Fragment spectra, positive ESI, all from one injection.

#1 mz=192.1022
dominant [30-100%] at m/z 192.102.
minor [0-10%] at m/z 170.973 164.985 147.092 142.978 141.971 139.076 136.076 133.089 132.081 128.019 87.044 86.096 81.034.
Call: Best ion formula, uncertain: C11H14NO2+. Elutes at 0.5 min.

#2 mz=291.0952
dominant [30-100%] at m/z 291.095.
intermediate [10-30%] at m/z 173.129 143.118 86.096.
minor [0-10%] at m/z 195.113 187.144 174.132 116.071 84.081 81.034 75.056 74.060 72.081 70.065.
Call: Composition C12H16N2NaO5+; not identified further. Likely class: Carboxylic acids and derivatives. Another ion of the same compound would help confirm this. Elutes at 0.5 min.
Peak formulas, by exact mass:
- 291.095: C12H16N2NaO5+ (precursor)
- 195.113: C10H15N2O2+ (C2HNaO3 lost)
- 116.071: C5H10NO2+
- 86.096: C5H12N+
- 84.081: C5H10N+
- 81.034: C5H5O+
- 75.056: C2H7N2O+
- 74.060: C3H8NO+
- 72.081: C4H10N+
- 70.065: C4H8N+

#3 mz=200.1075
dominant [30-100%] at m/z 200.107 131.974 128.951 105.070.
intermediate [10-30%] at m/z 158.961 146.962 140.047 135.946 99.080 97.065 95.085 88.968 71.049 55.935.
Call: Best ion formula, uncertain: C13H14NO+. Elutes at 2.3 min.

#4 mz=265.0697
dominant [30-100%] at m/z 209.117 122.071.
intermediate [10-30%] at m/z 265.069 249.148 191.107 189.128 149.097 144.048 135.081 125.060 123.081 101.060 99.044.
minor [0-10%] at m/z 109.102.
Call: Best ion formula, uncertain: C12H10N4NaO2+. Another ion of the same compound would help confirm this. Elutes at 3.0 min.

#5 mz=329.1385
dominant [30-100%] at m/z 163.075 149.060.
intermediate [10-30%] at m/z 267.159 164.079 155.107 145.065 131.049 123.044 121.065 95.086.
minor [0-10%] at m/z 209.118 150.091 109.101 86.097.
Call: [M+H-H2O]+ of C19H22O6; a weak lead is Hirsutanonol, O=C(CCc1ccc(O)c(O)c1)CC(O)CCc1ccc(O)c(O)c1 or something close to it. Elutes at 3.0 min.
Ranked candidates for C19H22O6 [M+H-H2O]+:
- Hirsutanonol, O=C(CCc1ccc(O)c(O)c1)CC(O)CCc1ccc(O)c(O)c1 28%
- 1,7-bis(3,4-dihydroxyphenyl)-6-hydroxyheptan-3-one, O=C(CCc1ccc(O)c(O)c1)CCC(O)Cc1ccc(O)c(O)c1 6%
- not listed 66%
Peak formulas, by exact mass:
- 209.118: C12H17O3+
- 163.075: C10H11O2+
- 155.107: C9H15O2+
- 149.060: C9H9O2+
- 145.065: C10H9O+
- 131.049: C9H7O+
- 123.044: C7H7O2+
- 121.065: C8H9O+
- 109.101: C8H13+
- 95.086: C7H11+

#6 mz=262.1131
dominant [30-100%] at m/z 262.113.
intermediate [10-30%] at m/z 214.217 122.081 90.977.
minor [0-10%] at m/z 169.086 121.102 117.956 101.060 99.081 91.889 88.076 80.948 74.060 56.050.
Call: Small ions: 122.081 C4H12NO3+, 121.102 C9H13+, 56.050 C3H6N+. Elutes at 3.8 min.

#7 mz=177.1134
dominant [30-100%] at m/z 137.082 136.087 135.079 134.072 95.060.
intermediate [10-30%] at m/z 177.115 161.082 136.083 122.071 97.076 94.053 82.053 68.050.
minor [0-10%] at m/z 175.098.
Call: Best ion formula, uncertain: C9H13N4+. This scan alone may not settle the call. Elutes at 8.0 min.
Peak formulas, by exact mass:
- 177.115: C9H13N4+ (precursor)
- 161.082: C8H9N4+ (CH4 lost)
- 137.082: C6H9N4+ (C3H4 lost)
- 136.087: C7H10N3+ (C2H3N lost)
- 135.079: C7H9N3+•
- 134.072: C7H8N3+ (C2H5N lost)
- 122.071: C6H8N3+ (C3H5N lost)
- 97.076: C5H9N2+ (C4H4N2 lost)
- 95.060: C5H7N2+ (C4H6N2 lost)
- 94.053: C5H6N2+•
- 68.050: C4H6N+
